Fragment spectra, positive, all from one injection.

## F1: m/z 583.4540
# big peaks [over 30%]
583.4543 [precursor]
# mid-size peaks [5 to 30%]
96.0807 [C6H10N+], 114.0917 [C6H12NO+], 209.1645 [C12H21N2O+], 227.1755 [C12H23N2O2+], 340.2604 [C18H34N3O3+], 357.2853 [C18H37N4O3+], 470.3712 [C24H48N5O4+ (C6H11NO lost)]
# small peaks [up to 5%]
226.1902, 228.1594 [C12H22NO3+], 244.2019 [C12H26N3O2+], 322.2484 [C18H32N3O2+], 373.4614
Call: Tentative composition C30H59N6O5+. Eluted at 3.9 min.

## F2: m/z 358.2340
# big peaks [over 30%]
114.0915 [C6H12NO+], 227.1756 [C12H23N2O2+ (C5H9NO3 lost)]
# mid-size peaks [5 to 30%]
96.0809 [C6H10N+], 131.1180 [C6H15N2O+], 189.0912 [C12H13O2+ (C5H19N3O3 lost)], 210.1122 [C11H16NO3+ (C6H16N2O2 lost)], 214.1439 [C11H20NO3+ (C6H12N2O2 lost)], 228.1595 [C12H22NO3+ (C5H10N2O2 lost)], 231.1014, 245.1853 [C12H25N2O3+ (C5H7NO2 lost)], 259.0972, 277.1075, 295.1182, 305.1020, 323.1127, 323.1489, 340.2238 [C17H30N3O4+ (H2O lost)], 341.1233
Call: Likely formula C17H31N3O5 ([M+H]+, ion C17H32N3O5+). Eluted at 3.5 min.

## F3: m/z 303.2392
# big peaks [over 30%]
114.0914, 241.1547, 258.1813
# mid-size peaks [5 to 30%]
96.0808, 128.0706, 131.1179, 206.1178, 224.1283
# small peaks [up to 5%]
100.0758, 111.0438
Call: Candidate ion formulas, none certain: C14H31N4O3+ (70% of fragment height). Precursor loses C2H7N to 258.1813. Fragments with one fitting formula: 131.1179 C6H15N2O+, 128.0706 C6H10NO2+, 114.0914 C6H12NO+, 96.0808 C6H10N+. Eluted at 2.1 min.

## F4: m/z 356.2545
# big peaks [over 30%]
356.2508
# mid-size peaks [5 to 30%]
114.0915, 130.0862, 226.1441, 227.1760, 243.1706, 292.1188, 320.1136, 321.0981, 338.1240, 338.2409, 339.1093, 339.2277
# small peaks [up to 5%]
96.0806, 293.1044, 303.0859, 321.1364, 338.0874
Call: Candidate ion formulas, none certain: C18H34N3O4+ (48% of fragment height). If right, neutral C18H33N3O4, [M+H]+. If C18H34N3O4+: assigned ions: 339.2277 C18H31N2O4+, 243.1706 C12H23N2O3+, 227.1760 C12H23N2O2+, 226.1441 C12H20NO3+, 130.0862 C6H12NO2+, 114.0915 C6H12NO+, 96.0806 C6H10N+. Precursor loses NH3 to 339.2277. Eluted at 2.8 min.

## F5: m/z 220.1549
# big peaks [over 30%]
220.1541 [precursor]
# mid-size peaks [5 to 30%]
83.0493 [C5H7O+ (C5H15NO3 lost)], 99.0440 [C5H7O2+ (C5H15NO2 lost)], 102.0913 [C5H12NO+ (C5H10O3 lost)], 113.0598 [C6H9O2+ (C4H13NO2 lost)], 148.0185, 202.1434 [C10H20NO3+ (H2O lost)]
# small peaks [up to 5%]
85.0285 [C4H5O2+ (C6H17NO2 lost)], 88.0757 [C4H10NO+ (C6H12O3 lost)], 97.0648 [C6H9O+ (C4H13NO3 lost)], 101.0597 [C5H9O2+ (C5H13NO2 lost)], 130.0071, 141.0546, 142.0859 [C7H12NO2+ (C3H10O2 lost)], 146.1174 [C7H16NO2+ (C3H6O2 lost)], 170.0811, 188.1275 [C9H18NO3+ (CH4O lost)], 202.1071
Call: Likely formula C10H21NO4 ([M+H]+, ion C10H22NO4+). Eluted at 0.7 min.

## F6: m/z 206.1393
# big peaks [over 30%]
206.1386 [precursor]
# mid-size peaks [5 to 30%]
88.0758 [C4H10NO+ (C5H10O3 lost)], 99.0441 [C5H7O2+ (C4H13NO2 lost)], 100.0756 [C5H10NO+ (C4H10O3 lost)], 112.0757 [C6H10NO+ (C3H10O3 lost)], 118.0862 [C5H12NO2+ (C4H8O2 lost)], 126.0915 [C7H12NO+ (C2H8O3 lost)], 128.0705 [C6H10NO2+ (C3H10O2 lost)], 132.1018 [C6H14NO2+ (C3H6O2 lost)], 156.1020 [C8H14NO2+ (CH6O2 lost)], 170.0812, 174.1125 [C8H16NO3+ (CH4O lost)], 188.1280 [C9H18NO3+ (H2O lost)]
# small peaks [up to 5%]
87.0442 [C4H7O2+ (C5H13NO2 lost)], 111.0441 [C6H7O2+ (C3H13NO2 lost)], 113.0596 [C6H9O2+ (C3H11NO2 lost)], 116.0707 [C5H10NO2+ (C4H10O2 lost)], 126.0550 [C6H8NO2+ (C3H12O2 lost)]
Call: Tentatively 4-(dimethylamino)-2-methoxy-6-methyloxane-3,5-diol, COC1OC(C)C(O)C(N(C)C)C1O or a related isomer (C9H19NO4, [M+H]+). Eluted at 0.7 min.
Candidates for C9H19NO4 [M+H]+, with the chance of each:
  4-(dimethylamino)-2-methoxy-6-methyloxane-3,5-diol, COC1OC(C)C(O)C(N(C)C)C1O (17%)
  other (83%)

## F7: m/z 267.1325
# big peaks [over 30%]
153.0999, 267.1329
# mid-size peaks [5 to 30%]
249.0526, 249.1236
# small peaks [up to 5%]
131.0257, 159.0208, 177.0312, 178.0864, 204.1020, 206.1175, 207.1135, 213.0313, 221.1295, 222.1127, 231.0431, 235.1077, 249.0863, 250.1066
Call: Tentative composition C11H20N2NaO4+. Another ion of the same compound would help confirm this. Eluted at 2.3 min.

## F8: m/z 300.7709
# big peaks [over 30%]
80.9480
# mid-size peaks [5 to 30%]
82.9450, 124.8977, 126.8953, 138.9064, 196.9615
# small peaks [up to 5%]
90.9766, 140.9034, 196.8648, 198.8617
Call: Reads as inorganic or metal-containing ion. Eluted at 0.7 min.

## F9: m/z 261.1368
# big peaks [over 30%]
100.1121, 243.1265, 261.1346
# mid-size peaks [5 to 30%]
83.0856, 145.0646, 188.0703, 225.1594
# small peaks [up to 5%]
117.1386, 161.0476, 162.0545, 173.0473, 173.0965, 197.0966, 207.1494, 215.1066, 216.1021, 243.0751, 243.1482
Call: Precursor loses H2O to 243.1265. Fragments with one fitting formula: 100.1121 C6H14N+, 83.0856 C6H11+. Eluted at 3.9 min.

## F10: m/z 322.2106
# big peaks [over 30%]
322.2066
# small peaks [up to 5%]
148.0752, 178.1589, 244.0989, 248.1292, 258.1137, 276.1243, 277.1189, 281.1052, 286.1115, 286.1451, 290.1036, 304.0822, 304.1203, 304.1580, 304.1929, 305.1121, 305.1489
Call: No annotation. Eluted at 3.6 min.

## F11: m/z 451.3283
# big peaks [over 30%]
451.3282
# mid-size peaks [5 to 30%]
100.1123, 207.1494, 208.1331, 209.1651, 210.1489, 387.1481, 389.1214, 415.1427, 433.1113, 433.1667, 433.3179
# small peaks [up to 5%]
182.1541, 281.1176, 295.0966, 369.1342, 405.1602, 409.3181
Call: Tentative composition C24H43N4O4+. Eluted at 3.7 min.

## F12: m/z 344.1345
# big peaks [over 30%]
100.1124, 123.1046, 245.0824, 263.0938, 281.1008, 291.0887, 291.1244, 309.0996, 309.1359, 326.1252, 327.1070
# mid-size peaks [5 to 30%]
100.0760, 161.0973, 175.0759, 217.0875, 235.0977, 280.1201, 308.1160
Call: Tentative composition C15H22NO8+. Another ion of the same compound would help confirm this. Eluted at 2.8 min.

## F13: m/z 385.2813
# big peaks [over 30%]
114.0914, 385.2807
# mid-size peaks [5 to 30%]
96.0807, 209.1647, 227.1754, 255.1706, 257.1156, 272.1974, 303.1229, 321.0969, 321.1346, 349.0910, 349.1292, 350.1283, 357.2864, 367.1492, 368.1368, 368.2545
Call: Tentative composition C19H37N4O4+. Eluted at 3.4 min.

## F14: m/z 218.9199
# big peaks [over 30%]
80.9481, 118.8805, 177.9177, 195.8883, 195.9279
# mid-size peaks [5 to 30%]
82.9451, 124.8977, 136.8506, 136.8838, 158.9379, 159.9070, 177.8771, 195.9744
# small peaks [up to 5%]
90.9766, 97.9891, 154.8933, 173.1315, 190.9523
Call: Reads as inorganic or metal-containing ion. Eluted at 0.7 min.

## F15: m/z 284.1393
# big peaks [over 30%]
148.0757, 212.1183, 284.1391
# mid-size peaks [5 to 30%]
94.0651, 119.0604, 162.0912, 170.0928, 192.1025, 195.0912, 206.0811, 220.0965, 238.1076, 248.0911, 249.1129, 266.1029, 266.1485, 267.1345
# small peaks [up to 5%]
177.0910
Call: Candidate ion formulas, none certain: C16H18N3O2+ (57% of fragment height). If right, neutral C16H17N3O2, [M+H]+. If C16H18N3O2+: fragments: 212.1183 C13H14N3+, 195.0912 C13H11N2+, 192.1025 C11H14NO2+, 177.0910 C11H13O2+, 170.0928 C7H12N3O2+, 162.0912 C10H12NO+, 148.0757 C9H10NO+, 119.0604 C7H7N2+, 94.0651 C6H8N+. Eluted at 3.4 min.

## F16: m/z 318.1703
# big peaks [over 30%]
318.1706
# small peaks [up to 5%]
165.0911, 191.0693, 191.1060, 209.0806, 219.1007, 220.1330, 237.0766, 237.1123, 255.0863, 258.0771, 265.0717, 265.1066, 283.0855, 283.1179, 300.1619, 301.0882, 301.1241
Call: Unknown. Eluted at 2.7 min.

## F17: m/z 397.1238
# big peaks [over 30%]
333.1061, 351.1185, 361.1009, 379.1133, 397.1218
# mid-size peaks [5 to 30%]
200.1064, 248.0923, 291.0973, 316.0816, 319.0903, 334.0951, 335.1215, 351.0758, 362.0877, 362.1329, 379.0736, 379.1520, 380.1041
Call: Precursor loses H2O to 379.1133, H2O + NH3 to 362.0877, CH2O2 to 351.1185. Eluted at 1.2 min.

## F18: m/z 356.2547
# big peaks [over 30%]
114.0915 [C6H12NO+]
# mid-size peaks [5 to 30%]
96.0809 [C6H10N+], 131.1181 [C6H15N2O+], 208.1334 [C12H18NO2+ (C6H16N2O2 lost)], 227.1756 [C12H23N2O2+ (C6H11NO2 lost)], 275.1257, 293.1029, 303.1233, 321.0974, 321.1343, 338.1248, 338.2441 [C18H32N3O3+ (H2O lost)], 339.1083, 339.1456
# small peaks [up to 5%]
95.0492 [C6H7O+], 226.1910, 275.0966, 292.1186
Call: Likely formula C18H33N3O4 ([M+H]+, ion C18H34N3O4+). Eluted at 3.8 min.
Candidates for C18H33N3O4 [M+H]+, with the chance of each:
  CC(=O)CCCC(=O)NCCCCCC(=O)NCCCCCC(N)=O (in silico) (13%)
  other (87%)

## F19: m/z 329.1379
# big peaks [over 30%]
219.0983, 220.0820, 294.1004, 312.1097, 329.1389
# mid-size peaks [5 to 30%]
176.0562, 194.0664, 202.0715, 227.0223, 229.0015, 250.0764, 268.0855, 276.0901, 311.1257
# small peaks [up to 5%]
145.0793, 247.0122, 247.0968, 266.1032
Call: Candidate ion formulas, none certain: C11H25N2O7S+ (62% of fragment height). Precursor loses H2O + NH3 to 294.1004. Eluted at 2.3 min.

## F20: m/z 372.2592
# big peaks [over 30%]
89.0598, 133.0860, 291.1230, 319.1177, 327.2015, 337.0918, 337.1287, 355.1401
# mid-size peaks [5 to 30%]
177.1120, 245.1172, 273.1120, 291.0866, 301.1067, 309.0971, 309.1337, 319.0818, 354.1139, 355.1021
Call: Precursor loses C2H7N to 327.2015. Fragments with one fitting formula: 133.0860 C6H13O3+, 89.0598 C4H9O2+. Eluted at 3.3 min.

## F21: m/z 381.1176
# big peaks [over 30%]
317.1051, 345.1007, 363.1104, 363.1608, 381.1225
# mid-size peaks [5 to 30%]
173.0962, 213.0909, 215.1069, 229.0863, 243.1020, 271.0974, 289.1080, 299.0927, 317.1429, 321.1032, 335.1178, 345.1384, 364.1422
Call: No confident match or formula. Eluted at 3.0 min.

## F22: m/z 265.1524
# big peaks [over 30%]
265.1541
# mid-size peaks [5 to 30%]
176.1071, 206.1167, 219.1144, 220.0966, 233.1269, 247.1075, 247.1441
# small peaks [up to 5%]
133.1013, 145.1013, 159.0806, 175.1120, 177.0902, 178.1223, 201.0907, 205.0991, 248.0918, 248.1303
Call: Precursor loses CH4O to 233.1269. Eluted at 3.8 min.

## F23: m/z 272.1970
# big peaks [over 30%]
100.1121 [C6H14N+ (C7H12N2O3 lost)], 227.1754 [C12H23N2O2+ (CH3NO lost)]
# mid-size peaks [5 to 30%]
114.0914 [C6H12NO+ (C7H14N2O2 lost)], 209.1649 [C12H21N2O+ (CH5NO2 lost)]
Call: Tentative composition C13H26N3O3+. Likely class: Carboxylic acids and derivatives. Eluted at 2.9 min.

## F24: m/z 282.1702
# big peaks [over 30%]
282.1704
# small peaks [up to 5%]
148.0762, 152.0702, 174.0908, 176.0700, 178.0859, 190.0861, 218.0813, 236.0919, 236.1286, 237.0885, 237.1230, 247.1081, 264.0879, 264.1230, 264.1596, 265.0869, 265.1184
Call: Ion formula C15H24NO4+; adduct and structure open. Eluted at 1.2 min.

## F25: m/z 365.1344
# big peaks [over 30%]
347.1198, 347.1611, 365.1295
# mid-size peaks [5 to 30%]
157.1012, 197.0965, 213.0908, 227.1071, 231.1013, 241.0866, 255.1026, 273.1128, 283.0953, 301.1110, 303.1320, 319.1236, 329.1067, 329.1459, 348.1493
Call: Fragments with one fitting formula: 157.1012 C12H13+. Eluted at 3.2 min.

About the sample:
Source given for the study: environmental samples
Instrument: Q Exactive
Sample: material: seawater dissolved organic matter extract; extract: PPL solid-phase extraction, methanol eluate
Project: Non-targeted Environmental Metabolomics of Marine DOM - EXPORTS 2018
